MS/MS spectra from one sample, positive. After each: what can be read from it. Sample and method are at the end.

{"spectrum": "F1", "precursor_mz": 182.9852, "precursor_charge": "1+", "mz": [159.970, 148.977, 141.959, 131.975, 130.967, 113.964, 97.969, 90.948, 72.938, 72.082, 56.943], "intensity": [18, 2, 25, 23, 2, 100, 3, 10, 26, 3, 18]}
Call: Reads as inorganic or metal-containing ion. RT = 105 s

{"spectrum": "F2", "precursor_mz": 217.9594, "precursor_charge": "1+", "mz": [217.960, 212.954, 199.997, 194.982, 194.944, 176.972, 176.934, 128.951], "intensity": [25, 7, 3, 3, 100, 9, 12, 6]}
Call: Reads as inorganic or metal-containing ion. RT = 105 s

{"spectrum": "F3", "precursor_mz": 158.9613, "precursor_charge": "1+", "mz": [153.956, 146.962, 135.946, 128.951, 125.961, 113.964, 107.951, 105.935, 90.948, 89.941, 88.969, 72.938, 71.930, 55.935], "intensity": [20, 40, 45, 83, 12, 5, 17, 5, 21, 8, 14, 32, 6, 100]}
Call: Reads as inorganic or metal-containing ion. RT = 106 s

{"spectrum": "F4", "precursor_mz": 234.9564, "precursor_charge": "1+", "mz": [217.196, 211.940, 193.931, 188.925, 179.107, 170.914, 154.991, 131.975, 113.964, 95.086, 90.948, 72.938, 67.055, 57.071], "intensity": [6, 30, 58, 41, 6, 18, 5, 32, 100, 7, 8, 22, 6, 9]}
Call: Reads as inorganic or metal-containing ion. RT = 107 s

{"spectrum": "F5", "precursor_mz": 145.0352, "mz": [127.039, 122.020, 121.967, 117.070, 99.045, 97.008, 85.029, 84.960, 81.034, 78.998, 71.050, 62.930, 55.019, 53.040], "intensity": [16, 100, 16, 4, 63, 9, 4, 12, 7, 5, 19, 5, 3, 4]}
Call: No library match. No formula scored well. RT = 108 s

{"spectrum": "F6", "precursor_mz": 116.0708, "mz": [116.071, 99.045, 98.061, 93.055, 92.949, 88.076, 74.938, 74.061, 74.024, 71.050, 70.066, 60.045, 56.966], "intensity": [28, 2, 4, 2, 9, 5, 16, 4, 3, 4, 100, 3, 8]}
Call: [M+H]+ of C5H9NO2, probably Proline, O=C(O)C1CCCN1. Likely class: Carboxylic acids and derivatives. RT = 108 s.
Peak formulas, by exact mass: m/z 70.066 C4H8N+ pyrrolinium (proline/pyrrolidine immonium) | m/z 88.076 C4H10NO+ (loss of CO) | m/z 98.061 C5H8NO+ (loss of H2O) | m/z 116.071 C5H10NO2+ (precursor)
Ranked candidates for C5H9NO2 [M+H]+: 77% Proline, O=C(O)C1CCCN1 | 3% 2-(prop-1-enylamino)acetic acid, CC=CNCC(=O)O | 20% none of these

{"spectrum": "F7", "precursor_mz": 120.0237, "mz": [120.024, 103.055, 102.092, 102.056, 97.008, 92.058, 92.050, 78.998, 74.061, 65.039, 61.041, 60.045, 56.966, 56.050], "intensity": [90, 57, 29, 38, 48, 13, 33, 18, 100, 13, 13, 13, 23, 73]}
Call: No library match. No formula scored well. By mass alone: 60.045 C2H6NO+, 56.050 C3H6N+. RT = 108 s

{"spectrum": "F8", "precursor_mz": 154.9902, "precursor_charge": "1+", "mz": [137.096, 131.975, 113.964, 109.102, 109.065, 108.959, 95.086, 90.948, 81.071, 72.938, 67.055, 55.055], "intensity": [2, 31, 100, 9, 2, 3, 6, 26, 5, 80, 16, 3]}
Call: Reads as inorganic or metal-containing ion. RT = 108 s

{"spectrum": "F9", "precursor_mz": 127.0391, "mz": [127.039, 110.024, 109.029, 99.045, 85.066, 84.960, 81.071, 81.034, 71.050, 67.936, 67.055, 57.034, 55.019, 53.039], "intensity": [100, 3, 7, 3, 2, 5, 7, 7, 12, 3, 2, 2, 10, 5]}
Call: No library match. No formula scored well. Neutral losses: H2O to 109.029, CO to 99.045, CH2O2 to 81.034, C2H2O3 to 53.039. By mass alone: 109.029 C6H5O2+, 99.045 C5H7O2+, 81.034 C5H5O+, 71.050 C4H7O+, 67.055 C5H7+, 57.034 C3H5O+, 55.019 C3H3O+, 53.039 C4H5+. RT = 109 s

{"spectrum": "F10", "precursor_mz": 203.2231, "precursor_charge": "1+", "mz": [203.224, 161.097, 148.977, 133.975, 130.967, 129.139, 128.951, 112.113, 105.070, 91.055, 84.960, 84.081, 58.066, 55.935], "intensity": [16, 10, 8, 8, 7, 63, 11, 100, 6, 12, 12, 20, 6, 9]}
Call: [M+H]+ of C10H26N4, probably Spermine, NCCCNCCCCNCCCN. RT = 109 s

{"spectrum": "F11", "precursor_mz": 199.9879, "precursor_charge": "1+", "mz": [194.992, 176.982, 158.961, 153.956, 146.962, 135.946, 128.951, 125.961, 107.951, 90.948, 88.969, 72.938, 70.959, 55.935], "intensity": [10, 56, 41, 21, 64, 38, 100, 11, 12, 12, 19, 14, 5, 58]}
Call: Reads as inorganic or metal-containing ion. RT = 110 s

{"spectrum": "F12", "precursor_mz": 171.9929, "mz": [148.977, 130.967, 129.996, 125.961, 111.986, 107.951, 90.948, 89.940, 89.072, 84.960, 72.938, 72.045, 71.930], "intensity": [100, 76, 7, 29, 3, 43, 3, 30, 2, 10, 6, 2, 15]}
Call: Reads as inorganic or metal-containing ion. RT = 110 s

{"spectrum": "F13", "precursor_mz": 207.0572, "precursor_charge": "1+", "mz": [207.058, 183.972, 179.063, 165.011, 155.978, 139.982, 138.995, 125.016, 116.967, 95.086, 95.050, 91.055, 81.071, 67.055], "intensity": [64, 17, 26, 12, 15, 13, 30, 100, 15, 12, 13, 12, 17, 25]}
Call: Tentative composition C12H12ClO+. Another ion of the same compound would help confirm this. RT = 112 s.
Peak formulas, by exact mass: m/z 67.055 C5H7+ | m/z 81.071 C6H9+ | m/z 91.055 C7H7+ | m/z 95.050 C6H7O+ | m/z 125.016 C7H6Cl+ (loss of C5H6O) | m/z 138.995 C7H4ClO+ (loss of C5H8) | m/z 165.011 C9H6ClO+ (loss of C3H6) | m/z 179.063 C11H12Cl+ (loss of CO) | m/z 207.058 C12H12ClO+ (precursor)

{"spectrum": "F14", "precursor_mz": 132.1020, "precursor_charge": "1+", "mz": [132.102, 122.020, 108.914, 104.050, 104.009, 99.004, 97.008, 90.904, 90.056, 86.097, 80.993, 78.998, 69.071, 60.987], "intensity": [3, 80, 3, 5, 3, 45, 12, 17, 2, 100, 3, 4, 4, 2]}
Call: C6H14NO2+; most likely C6H13NO2 as [M+H]+. No structure assigned. Much of the strong signal is not assigned to this ion. RT = 112 s

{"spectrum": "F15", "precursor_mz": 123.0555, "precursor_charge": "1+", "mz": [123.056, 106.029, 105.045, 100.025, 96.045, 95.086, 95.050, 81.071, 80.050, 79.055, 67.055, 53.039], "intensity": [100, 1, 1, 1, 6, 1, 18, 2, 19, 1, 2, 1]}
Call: Tentatively Nicotinamide, NC(=O)c1cccnc1 or a related isomer (C6H6N2O, [M+H]+). RT = 113 s.
Peak formulas, by exact mass: m/z 53.039 C4H5+ (loss of C2H2N2O) | m/z 67.055 C5H7+ (loss of CN2O) | m/z 80.050 C5H6N+ (loss of HNCO) | m/z 96.045 C5H6NO+ (loss of HCN) | m/z 106.029 C6H4NO+ (loss of NH3) | m/z 123.056 C6H7N2O+ (precursor)
Ranked candidates for C6H6N2O [M+H]+: 48% Nicotinamide, NC(=O)c1cccnc1 | 52% none of these

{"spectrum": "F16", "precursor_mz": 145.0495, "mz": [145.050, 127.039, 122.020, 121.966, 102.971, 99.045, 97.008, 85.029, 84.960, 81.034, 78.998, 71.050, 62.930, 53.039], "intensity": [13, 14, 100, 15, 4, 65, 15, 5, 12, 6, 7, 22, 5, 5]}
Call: Composition C6H9O4+; not identified further. Much of the strong signal is not assigned to this ion. RT = 113 s

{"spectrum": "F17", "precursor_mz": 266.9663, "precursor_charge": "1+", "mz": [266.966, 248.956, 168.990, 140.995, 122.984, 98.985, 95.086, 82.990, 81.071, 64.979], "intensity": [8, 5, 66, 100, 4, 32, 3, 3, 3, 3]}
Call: Tentatively 2,3-Bisphosphoglyceric acid, O=C(O)C(COP(=O)(O)O)OP(=O)(O)O (C3H8O10P2, [M+H]+). Likely class: Organic phosphonic acids and derivatives. RT = 115 s.
Peak formulas, by exact mass: m/z 98.985 H4O4P+ | m/z 122.984 C2H4O4P+ | m/z 140.995 C2H6O5P+ | m/z 168.990 C3H6O6P+ (loss of H3PO4) | m/z 266.966 C3H9O10P2+ (precursor)
Ranked candidates for C3H8O10P2 [M+H]+: 66% 2,3-Bisphosphoglyceric acid, O=C(O)C(COP(=O)(O)O)OP(=O)(O)O | 9% 1,3-Bisphosphoglyceric acid, O=C(OP(=O)(O)O)C(O)COP(=O)(O)O | 3% (1,2-dihydroxy-3-oxo-3-phosphonooxypropyl)phosphonic acid, O=C(OP(=O)(O)O)C(O)C(O)P(=O)(O)O | 22% none of these

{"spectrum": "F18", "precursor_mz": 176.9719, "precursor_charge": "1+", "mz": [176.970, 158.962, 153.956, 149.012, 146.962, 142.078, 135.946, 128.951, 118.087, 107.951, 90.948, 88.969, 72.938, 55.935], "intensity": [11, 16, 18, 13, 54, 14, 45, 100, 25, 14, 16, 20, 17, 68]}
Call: Reads as inorganic or metal-containing ion. RT = 116 s

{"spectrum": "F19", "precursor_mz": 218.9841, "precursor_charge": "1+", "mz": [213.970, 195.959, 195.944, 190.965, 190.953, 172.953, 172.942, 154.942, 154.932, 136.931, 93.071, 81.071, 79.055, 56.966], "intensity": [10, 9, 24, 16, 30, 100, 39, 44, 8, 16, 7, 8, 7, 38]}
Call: Reads as inorganic or metal-containing ion. A better scan would help confirm this. RT = 116 s

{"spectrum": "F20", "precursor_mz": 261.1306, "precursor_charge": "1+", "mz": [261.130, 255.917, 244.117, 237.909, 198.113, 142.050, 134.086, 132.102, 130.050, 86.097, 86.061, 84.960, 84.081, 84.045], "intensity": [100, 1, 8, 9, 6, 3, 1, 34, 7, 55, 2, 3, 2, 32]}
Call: Reads as inorganic or metal-containing ion. A better scan would help confirm this. RT = 117 s

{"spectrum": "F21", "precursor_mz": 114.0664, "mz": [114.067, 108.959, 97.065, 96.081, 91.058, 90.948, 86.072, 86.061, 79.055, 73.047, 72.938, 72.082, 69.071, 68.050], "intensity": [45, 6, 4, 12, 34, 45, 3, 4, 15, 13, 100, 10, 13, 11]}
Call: Tentative composition C4H8N3O+. A better scan would help confirm this. RT = 117 s

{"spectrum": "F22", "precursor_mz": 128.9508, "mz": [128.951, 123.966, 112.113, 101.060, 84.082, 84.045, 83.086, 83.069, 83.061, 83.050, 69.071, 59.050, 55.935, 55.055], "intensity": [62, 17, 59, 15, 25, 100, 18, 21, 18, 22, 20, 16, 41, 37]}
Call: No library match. No formula scored well. RT = 118 s

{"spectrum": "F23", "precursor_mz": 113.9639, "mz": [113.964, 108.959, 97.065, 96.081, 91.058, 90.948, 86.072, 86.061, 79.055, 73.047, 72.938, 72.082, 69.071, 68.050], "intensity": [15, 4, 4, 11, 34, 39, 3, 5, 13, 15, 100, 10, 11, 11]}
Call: Likely iron adduct ion: FeC2H4NO+. RT = 118 s

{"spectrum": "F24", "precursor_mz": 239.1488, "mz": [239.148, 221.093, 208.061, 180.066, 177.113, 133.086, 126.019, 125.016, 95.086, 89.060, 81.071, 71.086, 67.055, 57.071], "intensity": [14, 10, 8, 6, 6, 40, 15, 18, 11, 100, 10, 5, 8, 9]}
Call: C10H23O6+; most likely C10H22O6 as [M+H]+. No structure assigned. RT = 119 s.
Peak formulas, by exact mass: m/z 57.071 C4H9+ | m/z 67.055 C5H7+ | m/z 71.086 C5H11+ | m/z 81.071 C6H9+ | m/z 89.060 C4H9O2+ | m/z 95.086 C7H11+ | m/z 133.086 C6H13O3+ | m/z 177.113 C8H17O4+ (loss of C2H6O2) | m/z 239.148 C10H23O6+ (precursor)
Ranked candidates for C10H22O6 [M+H]+: 47% pentaethylene glycol, OCCOCCOCCOCCOCCO | 3% OCCOCC(COCCO)COCCO | 50% none of these

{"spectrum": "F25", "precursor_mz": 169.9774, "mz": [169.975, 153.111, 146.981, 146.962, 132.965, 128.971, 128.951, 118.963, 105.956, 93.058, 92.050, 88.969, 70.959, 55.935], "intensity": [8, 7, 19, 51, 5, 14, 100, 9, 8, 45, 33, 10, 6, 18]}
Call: Reads as inorganic or metal-containing ion. RT = 120 s

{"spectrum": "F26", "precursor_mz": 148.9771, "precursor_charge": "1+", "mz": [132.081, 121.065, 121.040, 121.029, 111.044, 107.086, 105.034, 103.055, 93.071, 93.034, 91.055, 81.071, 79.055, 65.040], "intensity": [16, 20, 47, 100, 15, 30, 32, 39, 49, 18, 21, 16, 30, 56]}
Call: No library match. No formula scored well. RT = 121 s

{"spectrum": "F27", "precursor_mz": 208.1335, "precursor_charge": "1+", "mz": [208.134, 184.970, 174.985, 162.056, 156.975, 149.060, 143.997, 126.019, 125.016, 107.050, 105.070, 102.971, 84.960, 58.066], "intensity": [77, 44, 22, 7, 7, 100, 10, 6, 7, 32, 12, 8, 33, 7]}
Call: Tentative composition C12H18NO2+. A better scan would help confirm this. RT = 122 s.
Peak formulas, by exact mass: m/z 58.066 C3H8N+ | m/z 105.070 C8H9+ | m/z 107.050 C7H7O+ | m/z 149.060 C9H9O2+ (loss of C3H9N) | m/z 208.134 C12H18NO2+ (precursor)

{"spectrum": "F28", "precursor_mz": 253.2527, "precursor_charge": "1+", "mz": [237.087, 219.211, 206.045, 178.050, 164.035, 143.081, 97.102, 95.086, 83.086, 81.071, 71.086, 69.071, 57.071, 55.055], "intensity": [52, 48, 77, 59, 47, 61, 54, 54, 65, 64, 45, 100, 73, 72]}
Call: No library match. No formula scored well. By mass alone: 97.102 C7H13+, 95.086 C7H11+, 83.086 C6H11+, 81.071 C6H9+, 71.086 C5H11+, 69.071 C5H9+, 57.071 C4H9+, 55.055 C4H7+. RT = 126 s

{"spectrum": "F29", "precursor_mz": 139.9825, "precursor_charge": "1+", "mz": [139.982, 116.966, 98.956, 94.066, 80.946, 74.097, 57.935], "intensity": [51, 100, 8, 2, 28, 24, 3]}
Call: Reads as inorganic or metal-containing ion. RT = 129 s

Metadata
Organism or sample type: Mus musculus
MS platform: Q Exactive Plus
Treatment: uninfected control
Material: lung tissue
Method: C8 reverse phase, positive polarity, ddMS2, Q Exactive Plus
Health: healthy
Extract: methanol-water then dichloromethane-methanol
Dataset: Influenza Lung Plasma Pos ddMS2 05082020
